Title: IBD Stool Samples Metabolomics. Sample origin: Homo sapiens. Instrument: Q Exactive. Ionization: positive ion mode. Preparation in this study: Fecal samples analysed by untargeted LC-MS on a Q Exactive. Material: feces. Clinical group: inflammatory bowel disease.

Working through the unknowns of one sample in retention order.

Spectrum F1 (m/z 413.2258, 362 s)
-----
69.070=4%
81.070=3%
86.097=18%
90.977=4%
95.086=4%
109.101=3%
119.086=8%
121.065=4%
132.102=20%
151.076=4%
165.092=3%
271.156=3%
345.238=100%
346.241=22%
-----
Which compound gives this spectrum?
Small ions: 132.102 C6H14NO2+, 119.086 C9H11+, 86.097 C5H12N+. Commonly read as 86.097 (leucine or isoleucine immonium), though other structures fit. No confident formula. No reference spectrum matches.

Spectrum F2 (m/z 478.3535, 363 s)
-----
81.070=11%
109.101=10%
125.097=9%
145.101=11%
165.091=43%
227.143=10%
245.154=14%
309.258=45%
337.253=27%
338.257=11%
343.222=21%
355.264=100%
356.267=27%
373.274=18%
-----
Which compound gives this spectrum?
The ion is C28H48NO5+. Some main peaks are unassigned, so the spectrum may be mixed.

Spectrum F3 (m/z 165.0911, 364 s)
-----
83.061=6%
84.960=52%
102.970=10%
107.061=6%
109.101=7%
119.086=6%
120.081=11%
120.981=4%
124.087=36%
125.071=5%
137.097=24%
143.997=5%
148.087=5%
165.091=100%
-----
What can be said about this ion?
Precursor loses CO to 137.097, CH2O2 to 119.086. Small ions: 148.087 C8H10N3+, 137.097 C9H13O+, 125.071 C6H9N2O+, 124.087 C6H10N3+, 120.081 C8H10N+, 119.086 C9H11+, 109.101 C8H13+, 107.061 C6H7N2+. Commonly read as 120.081 (phenylalanine immonium), though other structures fit. No confident formula. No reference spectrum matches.

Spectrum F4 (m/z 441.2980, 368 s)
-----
69.070=13% C5H9+
81.070=14% C6H9+
90.977=26%
93.070=11% C7H9+
95.086=24% C7H11+
109.101=23% C8H13+
119.086=15% C9H11+
121.101=12% C9H13+
123.117=16% C9H15+
135.117=14% C10H15+
149.096=12% C10H13O+
165.091=100% C10H13O2+
167.070=15% C9H11O3+
441.298=57% precursor
-----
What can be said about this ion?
Tentative composition C26H42NaO4+.
Possible structures for C26H42O4 [M+Na]+ (probability): 11'-Carboxy-alpha-chromanol, Cc1c(C)c2c(c(C)c1O)CCC(C)(CCCC(C)CCCC(C)CCC(=O)O)O2: 0.29; Cc1c(C)c2c(c(C)c1OCOCO)CCC(C)(C=CCC(C)CCCC(C)C)O2: 0.11; none of these: 0.60

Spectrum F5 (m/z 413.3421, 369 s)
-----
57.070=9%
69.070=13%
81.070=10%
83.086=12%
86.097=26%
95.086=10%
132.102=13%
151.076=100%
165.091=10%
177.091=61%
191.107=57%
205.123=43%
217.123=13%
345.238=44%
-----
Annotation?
Small ions: 165.091 C10H13O2+, 132.102 C6H14NO2+, 95.086 C7H11+, 86.097 C5H12N+, 83.086 C6H11+, 81.070 C6H9+, 69.070 C5H9+, 57.070 C4H9+. Commonly read as 86.097 (leucine or isoleucine immonium), though other structures fit. No confident formula. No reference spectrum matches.

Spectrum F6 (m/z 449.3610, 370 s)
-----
83.086=10% C6H11+
151.076=100% C9H11O2+
152.078=13%
164.083=25% C10H12O2+•
177.091=10% C11H13O2+
189.092=9% C12H13O2+
191.107=76% C12H15O2+
192.110=20%
203.107=7% C13H15O2+
205.123=11% C13H17O2+
221.118=10% C13H17O3+
430.345=7%
431.350=24%
432.356=8%
-----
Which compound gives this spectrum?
Tentative composition C28H49O4+.

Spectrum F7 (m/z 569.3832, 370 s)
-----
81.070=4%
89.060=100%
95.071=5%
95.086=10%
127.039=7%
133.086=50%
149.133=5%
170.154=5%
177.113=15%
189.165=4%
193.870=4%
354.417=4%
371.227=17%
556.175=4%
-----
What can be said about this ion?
Small ions: 170.154 C10H20NO+, 133.086 C6H13O3+, 127.039 C6H7O3+, 95.086 C7H11+, 89.060 C4H9O2+. Commonly read as 133.086 (polyethylene glycol unit), 89.060 (polyethylene glycol unit), though other structures fit. No confident formula. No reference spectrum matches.

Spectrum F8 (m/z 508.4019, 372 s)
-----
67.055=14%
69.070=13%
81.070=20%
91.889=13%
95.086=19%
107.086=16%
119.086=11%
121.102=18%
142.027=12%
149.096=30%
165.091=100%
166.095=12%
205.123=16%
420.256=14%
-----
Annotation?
Small ions: 149.096 C10H13O+, 121.102 C9H13+, 119.086 C9H11+, 107.086 C8H11+, 95.086 C7H11+, 81.070 C6H9+, 69.070 C5H9+, 67.055 C5H7+. Formula candidates: C30H54NO5+ (86% of fragment height). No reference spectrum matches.

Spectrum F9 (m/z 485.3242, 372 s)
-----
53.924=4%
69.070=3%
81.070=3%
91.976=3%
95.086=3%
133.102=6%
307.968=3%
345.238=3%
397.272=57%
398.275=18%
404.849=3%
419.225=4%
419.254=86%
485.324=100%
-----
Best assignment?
The ion is C28H46NaO5+. A better scan would help confirm this.

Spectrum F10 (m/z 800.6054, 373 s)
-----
81.070=11% C6H9+
109.102=11% C8H13+
135.117=9% C10H15+
149.133=12% C11H17+
195.139=11% C12H19O2+
261.185=10% C17H25O2+
337.253=12% C24H33O+
339.270=10% C24H35O+
355.264=100% C24H35O2+
356.266=31%
357.279=96% C24H37O2+
358.282=24%
373.275=16% C24H37O3+
374.276=10%
-----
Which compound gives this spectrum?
[M+NH4]+ of C48H78O8; a weak lead is CC(CCC(=O)O)C1CCC2C3C(O)CC4CC(OC(=O)CCC(C)C5CCC6C7C(O)CC8CC(O)CCC8(C)C7CC(O)C56C)CCC4(C)C3CCC12C or something close to it. Class: Steroids and steroid derivatives.
Possible structures for C48H78O8 [M+NH4]+ (probability): CC(CCC(=O)O)C1CCC2C3C(O)CC4CC(OC(=O)CCC(C)C5CCC6C7C(O)CC8CC(O)CCC8(C)C7CC(O)C56C)CCC4(C)C3CCC12C: 0.20; CC(CCC(=O)OC1CCC2(C)C(C1)CC(O)C1C2CC(O)C2(C)C(C(C)CCC(=O)O)CCC12)C1CCC2C3C(O)CC4CC(O)CCC4(C)C3CCC12C: 0.11; CC(CCC(=O)OC1CCC2(C)C(C1)CC(O)C1C2CC(O)C2(C)C(C(C)CCC(=O)O)CCC12)C1CCC2C3CCC4CC(O)CCC4(C)C3CC(O)C12C: 0.05; none of these: 0.64

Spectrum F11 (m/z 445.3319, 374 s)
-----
69.070=4%
81.070=8% C6H9+
95.086=10% C7H11+
107.086=5% C8H11+
109.102=6% C8H13+
119.086=4%
121.102=4%
135.117=3%
149.096=12% C10H13O+
149.133=5% C11H17+
165.091=100% C10H13O2+
166.095=13%
205.123=4%
357.279=16% C24H37O2+ (loss of C4H8O2)
-----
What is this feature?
Tentative composition C28H45O4+.

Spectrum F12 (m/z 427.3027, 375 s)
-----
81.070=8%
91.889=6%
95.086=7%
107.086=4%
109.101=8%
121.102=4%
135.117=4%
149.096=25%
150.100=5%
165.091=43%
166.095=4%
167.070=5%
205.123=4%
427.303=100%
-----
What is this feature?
Small ions: 149.096 C10H13O+, 135.117 C10H15+, 121.102 C9H13+, 109.101 C8H13+, 107.086 C8H11+, 95.086 C7H11+, 81.070 C6H9+. No confident formula. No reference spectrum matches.

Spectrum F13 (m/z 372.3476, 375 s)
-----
57.070=10% C4H9+
60.045=28% C2H6NO+
67.055=10% C5H7+
69.070=8% C5H9+
81.070=18% C6H9+
83.086=9% C6H11+
90.977=10%
95.086=19% C7H11+
102.092=47% C5H12NO+
109.101=9% C8H13+
252.269=29% C17H34N+ (loss of C5H12O3)
270.279=48% C17H36NO+ (loss of C5H10O2)
354.337=100% C22H44NO2+ (loss of H2O)
355.340=24%
-----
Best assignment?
Likely the lipid Cer 22:0;O2 (C22H45NO3, [M+H]+).

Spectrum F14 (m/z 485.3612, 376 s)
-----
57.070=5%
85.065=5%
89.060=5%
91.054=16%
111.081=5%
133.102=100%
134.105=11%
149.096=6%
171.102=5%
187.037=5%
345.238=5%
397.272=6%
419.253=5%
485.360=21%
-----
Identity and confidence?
Small ions: 171.102 C9H15O3+, 149.096 C10H13O+, 133.102 C10H13+, 91.054 C7H7+, 85.065 C5H9O+. Commonly read as 91.054 (benzyl or tropylium), though other structures fit. No confident formula. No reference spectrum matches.

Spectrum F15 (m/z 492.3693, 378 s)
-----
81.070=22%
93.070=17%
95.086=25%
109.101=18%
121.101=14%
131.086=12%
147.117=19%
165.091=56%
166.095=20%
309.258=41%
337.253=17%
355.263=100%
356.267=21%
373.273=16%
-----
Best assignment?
Small ions: 147.117 C11H15+, 131.086 C10H11+, 121.101 C9H13+, 109.101 C8H13+, 95.086 C7H11+, 93.070 C7H9+, 81.070 C6H9+. No confident formula. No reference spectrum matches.

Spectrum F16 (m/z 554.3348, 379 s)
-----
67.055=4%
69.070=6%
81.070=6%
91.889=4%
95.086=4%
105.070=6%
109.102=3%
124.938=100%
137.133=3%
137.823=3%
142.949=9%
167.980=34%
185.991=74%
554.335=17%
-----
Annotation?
Small ions: 105.070 C8H9+, 81.070 C6H9+, 69.070 C5H9+. No confident formula. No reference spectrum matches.

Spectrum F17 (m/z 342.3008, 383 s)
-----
55.055=7% C4H7+
57.070=8% C4H9+
67.055=6% C5H7+
71.086=6% C5H11+
72.081=100% C4H10N+
81.070=6% C6H9+
83.086=9% C6H11+
86.097=79% C5H12N+
87.044=7% C4H7O2+
89.060=6%
95.086=10% C7H11+
109.101=7% C8H13+
118.087=76% C5H12NO2+
132.102=49% C6H14NO2+
-----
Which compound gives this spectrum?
[M+H]+ of C20H39NO3; a weak lead is Leu-C14:0, CCCCCCCCCCCCCC(=O)NC(CC(C)C)C(=O)O or something close to it. Class: Carboxylic acids and derivatives.

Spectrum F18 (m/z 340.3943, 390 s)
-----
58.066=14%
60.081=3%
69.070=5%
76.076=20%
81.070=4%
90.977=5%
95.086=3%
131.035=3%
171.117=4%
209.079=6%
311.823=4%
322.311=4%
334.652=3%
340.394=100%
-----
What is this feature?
Small ions: 95.086 C7H11+, 81.070 C6H9+, 76.076 C3H10NO+, 69.070 C5H9+, 60.081 C3H10N+, 58.066 C3H8N+. No confident formula. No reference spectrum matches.

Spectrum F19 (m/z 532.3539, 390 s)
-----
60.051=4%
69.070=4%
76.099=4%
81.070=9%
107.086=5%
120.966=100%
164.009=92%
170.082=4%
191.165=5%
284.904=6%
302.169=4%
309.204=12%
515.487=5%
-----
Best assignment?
Tentative composition C29H52NNaO4P+.

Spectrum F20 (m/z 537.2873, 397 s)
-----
67.055=7% C5H7+
69.070=8% C5H9+
81.070=17% C6H9+
91.890=12%
93.070=7% C7H9+
95.086=24% C7H11+
97.101=10% C7H13+
109.102=12% C8H13+
121.101=7% C9H13+
422.247=7% C28H30N4+•
437.270=20% C29H33N4+ (loss of C4H4O3)
509.292=23% C32H37N4O2+ (loss of CO)
510.298=8%
537.287=100% precursor
-----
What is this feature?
Tentative composition C33H37N4O3+. Class: Tetrapyrroles and derivatives. A better scan would help confirm this.

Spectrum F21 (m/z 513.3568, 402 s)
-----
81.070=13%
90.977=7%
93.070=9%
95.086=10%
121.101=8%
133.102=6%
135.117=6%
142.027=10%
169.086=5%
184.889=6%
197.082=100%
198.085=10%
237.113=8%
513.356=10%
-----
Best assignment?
Small ions: 169.086 C9H13O3+, 135.117 C10H15+, 133.102 C10H13+, 121.101 C9H13+, 95.086 C7H11+, 93.070 C7H9+, 81.070 C6H9+. Formula candidates: C32H49O5+ (83% of fragment height). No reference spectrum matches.

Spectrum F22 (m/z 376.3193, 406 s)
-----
55.055=4% C4H7+
83.086=5% C6H11+
89.060=6%
90.977=27%
91.888=5%
91.890=8%
97.065=11% C6H9O+
99.044=7% C5H7O2+
111.081=6% C7H11O+
113.060=4% C6H9O2+
121.065=6% C8H9O+
121.102=6% C9H13+
123.081=5% C8H11O+
376.319=100% precursor
-----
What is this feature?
Tentative composition C22H43NNaO2+. This ion alone may not settle the call.

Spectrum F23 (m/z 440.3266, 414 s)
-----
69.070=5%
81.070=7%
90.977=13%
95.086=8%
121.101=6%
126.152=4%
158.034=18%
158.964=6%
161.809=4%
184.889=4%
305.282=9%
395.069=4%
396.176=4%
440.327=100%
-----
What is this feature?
Small ions: 121.101 C9H13+, 95.086 C7H11+, 81.070 C6H9+, 69.070 C5H9+. No confident formula. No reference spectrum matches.

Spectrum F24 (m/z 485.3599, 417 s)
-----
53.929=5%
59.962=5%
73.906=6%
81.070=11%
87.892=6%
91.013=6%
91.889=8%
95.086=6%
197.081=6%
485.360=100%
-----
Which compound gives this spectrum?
Tentative composition C29H50NaO4+. This ion alone may not settle the call.

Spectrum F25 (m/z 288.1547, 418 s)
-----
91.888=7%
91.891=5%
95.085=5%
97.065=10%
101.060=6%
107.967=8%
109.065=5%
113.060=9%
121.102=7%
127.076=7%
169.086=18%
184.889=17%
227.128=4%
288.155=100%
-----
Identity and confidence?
Small ions: 127.076 C7H11O2+, 121.102 C9H13+, 113.060 C6H9O2+, 109.065 C7H9O+, 101.060 C5H9O2+, 97.065 C6H9O+, 95.085 C7H11+. No confident formula. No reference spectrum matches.

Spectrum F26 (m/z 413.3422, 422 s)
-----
69.070=17% C5H9+
81.070=25% C6H9+
95.086=33% C7H11+
107.086=14% C8H11+
109.101=31% C8H13+
111.081=23% C7H11O+
119.086=100% C9H11+
121.102=17% C9H13+
123.117=20% C9H15+
133.102=14% C10H13+
137.096=14% C9H13O+
171.117=20% C13H15+
345.238=75%
395.332=28% C28H43O+ (loss of H2O)
-----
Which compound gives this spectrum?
Ion C28H45O2+, likely [M+H]+ of C28H44O2; structure open.

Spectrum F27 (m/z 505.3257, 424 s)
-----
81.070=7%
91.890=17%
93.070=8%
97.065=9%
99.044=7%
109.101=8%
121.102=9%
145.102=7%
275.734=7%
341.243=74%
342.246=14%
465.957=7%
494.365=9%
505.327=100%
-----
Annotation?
Small ions: 145.102 C11H13+, 121.102 C9H13+, 109.101 C8H13+, 99.044 C5H7O2+, 97.065 C6H9O+, 93.070 C7H9+, 81.070 C6H9+. No confident formula. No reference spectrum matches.

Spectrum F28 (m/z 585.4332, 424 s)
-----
67.055=16% C5H7+
69.070=13% C5H9+
91.888=13%
93.070=10% C7H9+
107.086=11% C8H11+
109.101=100% C8H13+
119.086=11% C9H11+
121.101=12% C9H13+
133.101=12% C10H13+
157.101=16% C12H13+
159.117=10% C12H15+
221.153=11% C14H21O2+
333.202=17%
361.232=18%
-----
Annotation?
[M+H]+ of C40H56O3; a weak lead is Antheraxanthin, CC(C=CC=C(C)C=CC1=C(C)CC(O)CC1(C)C)=CC=CC=C(C)C=CC=C(C)C=CC12OC1(C)CC(O)CC2(C)C or something close to it. Class: Prenol lipids.
Possible structures for C40H56O3 [M+H]+ (probability): capsanthin, CC(C=CC=C(C)C=CC(=O)C1(C)CC(O)CC1(C)C)=CC=CC=C(C)C=CC=C(C)C=CC1=C(C)CC(O)CC1(C)C: 0.30; Antheraxanthin, CC(C=CC=C(C)C=CC1=C(C)CC(O)CC1(C)C)=CC=CC=C(C)C=CC=C(C)C=CC12OC1(C)CC(O)CC2(C)C: 0.26; CC(=O)CCCC(C)(C)C(=O)C=CC(C)=CC=CC(C)=CC=CC=C(C)C=CC=C(C)C=CC12OC1(C)CCCC2(C)C: 0.06; none of these: 0.38

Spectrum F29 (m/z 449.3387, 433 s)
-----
81.070=10% C6H9+
105.070=100% C8H9+
133.065=32% C9H9O+
151.076=15% C9H11O2+
254.028=7%
265.253=15% C18H33O+ (loss of C11H13NaO)
273.276=7%
282.162=7%
314.283=8%
335.118=7%
386.676=8%
397.309=8% C25H42NaO2+ (loss of C4H4)
423.349=8%
449.339=57% precursor
-----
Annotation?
Tentative composition C29H46NaO2+. This ion alone may not settle the call.
